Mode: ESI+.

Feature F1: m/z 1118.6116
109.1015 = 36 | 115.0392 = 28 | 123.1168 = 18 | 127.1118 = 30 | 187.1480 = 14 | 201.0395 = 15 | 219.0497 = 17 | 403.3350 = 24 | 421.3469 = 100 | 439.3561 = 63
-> Best ion formula, uncertain: C55H92NO22+. tR 7.3 min.
Ranked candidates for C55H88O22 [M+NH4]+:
Saniculoside N, CC=C(C)C(=O)OC1C(O)C2(CO)C(CC1(C)C)C1=CCC3C4(C)CCC(OC5OC(C(=O)OCCC)C(O)C(OC6OC(CO)C(OC7OCC(O)C(O)C7O)C(O)C6O)C5O)C(C)(C)C4CCC3(C)C1(C)C(O)C2O (0.20)
Ciwujianoside D1, CC(=O)OCC1OC(OCC2OC(OC(=O)C34CCC(C)(C)CC3C3=CCC5C6(C)CCC(OC7OCC(O)C(O)C7O)C(C)(C)C6CCC5(C)C3(C)CC4)C(O)C(O)C2O)C(O)C(O)C1OC1OC(C)C(O)C(O)C1O (0.16)
other (0.64)
Peak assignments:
439.3561 = C30H47O2+
421.3469 = C30H45O+
403.3350 = C30H43+
219.0497 = C8H11O7+
201.0395 = C8H9O6+
187.1480 = C14H19+
127.1118 = C8H15O+
115.0392 = C5H7O3+
109.1015 = C8H13+

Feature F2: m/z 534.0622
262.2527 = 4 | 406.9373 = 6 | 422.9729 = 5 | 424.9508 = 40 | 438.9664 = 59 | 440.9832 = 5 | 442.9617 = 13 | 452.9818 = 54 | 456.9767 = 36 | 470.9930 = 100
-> Reads as inorganic or metal-containing ion. tR 7.4 min.

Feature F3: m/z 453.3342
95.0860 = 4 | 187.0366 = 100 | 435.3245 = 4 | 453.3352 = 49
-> Best ion formula, uncertain: C28H46NaO3+. tR 7.7 min.
Ranked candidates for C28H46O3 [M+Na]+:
Cc1cc(O)c(C=O)c2c1OC(C)(CCCC(C)CCCC(C)CCCC(C)C)CC2 (0.18)
CC1=C(C)C2=C(CCC(C)(CCCC(C)CCCC(C)CCCC(C)C)O2)C(=O)C1=O (0.10)
Cc1c(O)cc2c(c1C=O)OC(C)(CCCC(C)CCCC(C)CCCC(C)C)CC2 (0.07)
CC(=CCC1=C(O)C(C)=C(C)C(=O)C1=O)CCCC(C)CCCC(C)CCCC(C)C (0.06)
CC(=O)c1c(O)ccc2c1OC(C)(CCCC(C)CCCC(C)CCCC(C)C)CC2 (0.05)
other (0.54)
Peak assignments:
453.3352 = precursor
187.0366 = C9H8NaO3+
95.0860 = C7H11+

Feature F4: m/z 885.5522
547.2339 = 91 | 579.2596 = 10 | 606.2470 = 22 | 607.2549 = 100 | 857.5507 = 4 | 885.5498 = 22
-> Tentatively Pheophytin-b, C=Cc1c(C)c2cc3nc(c4c5[nH]c(cc6nc(cc1[nH]2)C(C=O)=C6CC)c(C)c5C(=O)C4C(=O)OC)C(CCC(=O)OCC=C(C)CCCC(C)CCCC(C)CCCC(C)C)C3C or a related isomer (C55H72N4O6, [M+H]+). Class: Tetrapyrroles and derivatives. tR 7.7 min.
Ranked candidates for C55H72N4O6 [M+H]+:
Pheophytin-b, C=Cc1c(C)c2cc3nc(c4c5[nH]c(cc6nc(cc1[nH]2)C(C=O)=C6CC)c(C)c5C(=O)C4C(=O)OC)C(CCC(=O)OCC=C(C)CCCC(C)CCCC(C)CCCC(C)C)C3C (0.67)
other (0.33)
Peak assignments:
885.5498 = precursor
607.2549 = C35H35N4O6+
606.2470 = C35H34N4O6+•
579.2596 = C34H35N4O5+
547.2339 = C33H31N4O4+

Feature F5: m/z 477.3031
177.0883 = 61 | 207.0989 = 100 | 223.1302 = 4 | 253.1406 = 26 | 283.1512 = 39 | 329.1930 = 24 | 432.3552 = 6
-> Unknown. tR 7.7 min.

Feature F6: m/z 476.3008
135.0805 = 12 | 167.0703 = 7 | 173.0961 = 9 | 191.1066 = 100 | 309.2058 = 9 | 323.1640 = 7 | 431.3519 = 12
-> [M+NH4]+ of C27H38O6, probably CCCCOCCOCC(O)COc1ccc(C(C)(C)c2ccc(OCC3CO3)cc2)cc1. Class: Benzene and substituted derivatives. tR 8.0 min.
Ranked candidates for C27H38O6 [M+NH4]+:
CCCCOCCOCC(O)COc1ccc(C(C)(C)c2ccc(OCC3CO3)cc2)cc1 (0.77)
other (0.23)
Peak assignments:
309.2058 = C18H29O4+ (piece *C(C)(C)c1ccc(OCC(O)COCCOCCCC)cc1)
191.1066 = C12H15O2+ (piece *C(C)(C)c1ccc(OCC2CO2)cc1)
173.0961 = C12H13O+
167.0703 = C9H11O3+
135.0805 = C9H11O+

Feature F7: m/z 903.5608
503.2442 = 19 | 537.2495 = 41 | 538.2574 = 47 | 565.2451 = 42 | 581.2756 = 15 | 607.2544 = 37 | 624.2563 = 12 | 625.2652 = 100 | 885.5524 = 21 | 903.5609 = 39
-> Tentatively C=Cc1c(C)c2cc3nc(c4c5nc(cc6[nH]c(cc1[nH]2)c(C)c6CC)C(C)=C5C(=O)OC4(O)C(=O)OC)C(CCC(=O)OCC=C(C)CCCC(C)CCCC(C)CCCC(C)C)C3C or a related isomer (C55H74N4O7, [M+H]+). Class: Tetrapyrroles and derivatives. tR 8.1 min.
Ranked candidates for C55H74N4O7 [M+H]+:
C=Cc1c(C)c2cc3nc(c4c5nc(cc6[nH]c(cc1[nH]2)c(C)c6CC)C(C)=C5C(=O)OC4(O)C(=O)OC)C(CCC(=O)OCC=C(C)CCCC(C)CCCC(C)CCCC(C)C)C3C (0.62)
other (0.38)
Peak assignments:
903.5609 = precursor
885.5524 = C55H73N4O6+
625.2652 = C35H37N4O7+
624.2563 = C35H36N4O7+•
607.2544 = C35H35N4O6+
581.2756 = C34H37N4O5+
565.2451 = C33H33N4O5+
537.2495 = C32H33N4O4+

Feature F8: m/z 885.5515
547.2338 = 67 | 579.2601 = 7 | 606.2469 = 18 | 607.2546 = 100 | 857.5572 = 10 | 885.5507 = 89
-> Tentatively Pheophytin-b, C=Cc1c(C)c2cc3nc(c4c5[nH]c(cc6nc(cc1[nH]2)C(C=O)=C6CC)c(C)c5C(=O)C4C(=O)OC)C(CCC(=O)OCC=C(C)CCCC(C)CCCC(C)CCCC(C)C)C3C or a related isomer (C55H72N4O6, [M+H]+). Class: Tetrapyrroles and derivatives. tR 8.2 min.
Ranked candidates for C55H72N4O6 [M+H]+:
Pheophytin-b, C=Cc1c(C)c2cc3nc(c4c5[nH]c(cc6nc(cc1[nH]2)C(C=O)=C6CC)c(C)c5C(=O)C4C(=O)OC)C(CCC(=O)OCC=C(C)CCCC(C)CCCC(C)CCCC(C)C)C3C (0.67)
other (0.33)
Peak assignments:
885.5507 = precursor
857.5572 = C54H73N4O5+
607.2546 = C35H35N4O6+
606.2469 = C35H34N4O6+•
579.2601 = C34H35N4O5+
547.2338 = C33H31N4O4+

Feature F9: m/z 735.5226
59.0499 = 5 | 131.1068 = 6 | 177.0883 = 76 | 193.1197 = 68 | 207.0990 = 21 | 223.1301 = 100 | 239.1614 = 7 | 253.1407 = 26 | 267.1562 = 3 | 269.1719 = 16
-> Best ion formula, uncertain: C37H76NaO12+. Another ion of the same compound would help confirm this. tR 8.3 min.
Peak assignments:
269.1719 = C13H26NaO4+
239.1614 = C12H24NaO3+
131.1068 = C7H15O2+
59.0499 = C3H7O+

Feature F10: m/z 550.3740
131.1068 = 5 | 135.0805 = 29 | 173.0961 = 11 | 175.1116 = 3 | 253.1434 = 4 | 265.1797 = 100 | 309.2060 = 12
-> [M+NH4]+ of C31H48O7; best candidate, uncertain: CCCCOCCOCC(O)COc1ccc(C(C)(C)c2ccc(OCC(O)COCCCC)cc2)cc1. Class: Benzene and substituted derivatives. tR 8.3 min.
Ranked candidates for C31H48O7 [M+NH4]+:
CCCCOCCOCC(O)COc1ccc(C(C)(C)c2ccc(OCC(O)COCCCC)cc2)cc1 (0.65)
CC(C)COCCOCC(O)COc1ccc(C(C)(C)c2ccc(OCC(O)COCC(C)C)cc2)cc1 (in silico) (0.03)
other (0.32)
Peak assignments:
309.2060 = C18H29O4+
265.1797 = C16H25O3+
253.1434 = C14H21O4+
173.0961 = C12H13O+
135.0805 = C9H11O+
131.1068 = C7H15O2+

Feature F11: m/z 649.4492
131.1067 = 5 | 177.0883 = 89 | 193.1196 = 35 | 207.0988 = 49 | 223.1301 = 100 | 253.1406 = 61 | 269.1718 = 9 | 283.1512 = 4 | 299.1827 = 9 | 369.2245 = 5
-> Formula candidates: C32H66NaO11+ (score 0.13, explains 96%). tR 8.3 min.

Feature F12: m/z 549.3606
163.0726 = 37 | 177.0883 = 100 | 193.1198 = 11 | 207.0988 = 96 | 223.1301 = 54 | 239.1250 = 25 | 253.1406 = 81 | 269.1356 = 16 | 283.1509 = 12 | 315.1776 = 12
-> No confident match or formula. tR 8.4 min.

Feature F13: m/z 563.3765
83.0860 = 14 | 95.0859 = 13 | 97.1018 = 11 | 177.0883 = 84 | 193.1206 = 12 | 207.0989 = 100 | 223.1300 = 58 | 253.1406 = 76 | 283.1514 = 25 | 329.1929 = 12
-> Fragments with one fitting formula: 97.1018 C7H13+, 95.0859 C7H11+, 83.0860 C6H11+. Formula candidates: C27H56NaO10+ (score 0.17, explains 94%). tR 8.4 min.

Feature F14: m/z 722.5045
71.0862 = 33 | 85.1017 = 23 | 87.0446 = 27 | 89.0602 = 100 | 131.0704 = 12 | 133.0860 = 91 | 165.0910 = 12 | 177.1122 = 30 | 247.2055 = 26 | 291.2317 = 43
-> Tentatively CCCCCCCCCc1ccc(OCCOCCOCCOCCOCCOCCOCCOCCOCCOCCOCCO)cc1 or a related isomer (C37H68O12, [M+NH4]+). Class: Phenol ethers. tR 8.4 min.
Ranked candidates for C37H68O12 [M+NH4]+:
CCCCCCCCCc1ccc(OCCOCCOCCOCCOCCOCCOCCOCCOCCOCCOCCO)cc1 (0.37)
CCCCCCC(C)(C)c1ccc(OCCOCCOCCOCCOCCOCCOCCOCCOCCOCCOCCO)cc1 (0.11)
CCC(C)CCC(CC)c1ccc(OCCOCCOCCOCCOCCOCCOCCOCCOCCOCCOCCO)cc1 (0.06)
other (0.46)
Peak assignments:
291.2317 = C19H31O2+
247.2055 = C17H27O+
177.1122 = C8H17O4+
165.0910 = C10H13O2+
133.0860 = C6H13O3+
131.0704 = C6H11O3+
89.0602 = C4H9O2+
87.0446 = C4H7O2+
85.1017 = C6H13+
71.0862 = C5H11+

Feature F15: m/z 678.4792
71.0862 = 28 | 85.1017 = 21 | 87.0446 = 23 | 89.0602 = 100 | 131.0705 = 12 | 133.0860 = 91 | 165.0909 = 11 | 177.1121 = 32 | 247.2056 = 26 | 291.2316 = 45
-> Tentatively CCCCCCCCCc1ccc(OCCOCCOCCOCCOCCOCCOCCOCCOCCOCCO)cc1 or a related isomer (C35H64O11, [M+NH4]+). Class: Phenol ethers. tR 8.4 min.
Ranked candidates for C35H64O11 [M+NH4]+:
CCCCCCCCCc1ccc(OCCOCCOCCOCCOCCOCCOCCOCCOCCOCCO)cc1 (0.18)
CCCCCCC(C)(C)c1ccc(OCCOCCOCCOCCOCCOCCOCCOCCOCCOCCO)cc1 (0.14)
CC(C)CC(C)CC(C)c1ccc(OCCOCCOCCOCCOCCOCCOCCOCCOCCOCCO)cc1 (0.06)
other (0.62)
Peak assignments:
291.2316 = C19H31O2+
247.2056 = C17H27O+
177.1121 = C8H17O4+
165.0909 = C10H13O2+
133.0860 = C6H13O3+
131.0705 = C6H11O3+
89.0602 = C4H9O2+
87.0446 = C4H7O2+
85.1017 = C6H13+
71.0862 = C5H11+

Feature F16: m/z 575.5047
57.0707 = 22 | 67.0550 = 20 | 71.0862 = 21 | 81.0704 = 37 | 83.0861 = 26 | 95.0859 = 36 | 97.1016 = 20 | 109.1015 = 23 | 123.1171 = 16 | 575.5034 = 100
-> Likely formula C37H68O5 ([M+H-H2O]+, ion C37H67O4+). tR 8.5 min.
Peak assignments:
575.5034 = precursor
109.1015 = C8H13+
97.1016 = C7H13+
95.0859 = C7H11+
83.0861 = C6H11+
81.0704 = C6H9+
71.0862 = C5H11+
67.0550 = C5H7+
57.0707 = C4H9+

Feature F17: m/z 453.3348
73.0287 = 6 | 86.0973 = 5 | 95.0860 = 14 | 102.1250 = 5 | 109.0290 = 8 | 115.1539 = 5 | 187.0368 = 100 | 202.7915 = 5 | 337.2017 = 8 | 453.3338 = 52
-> Fragments with one fitting formula: 109.0290 C6H5O2+, 95.0860 C7H11+, 73.0287 C3H5O2+. tR 8.5 min.

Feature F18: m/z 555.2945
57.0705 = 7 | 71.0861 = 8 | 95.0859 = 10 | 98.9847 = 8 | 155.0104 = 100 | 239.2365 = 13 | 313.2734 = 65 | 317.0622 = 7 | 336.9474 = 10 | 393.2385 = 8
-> Likely the lipid LPI 16:0 (C25H49O12P, [M+H-H2O]+). tR 8.5 min.
Peak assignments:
313.2734 = C19H37O3+
239.2365 = C16H31O+
155.0104 = C3H8O5P+
98.9847 = H4O4P+
95.0859 = C7H11+
71.0861 = C5H11+
57.0705 = C4H9+

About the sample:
Source: Astragalus canadensis
Mass spectrometer: Orbitrap Fusion
Study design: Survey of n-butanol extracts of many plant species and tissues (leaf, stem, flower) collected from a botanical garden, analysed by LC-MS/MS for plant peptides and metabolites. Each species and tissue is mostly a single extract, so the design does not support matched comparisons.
Setting: botanical garden, adult live plants
Dataset: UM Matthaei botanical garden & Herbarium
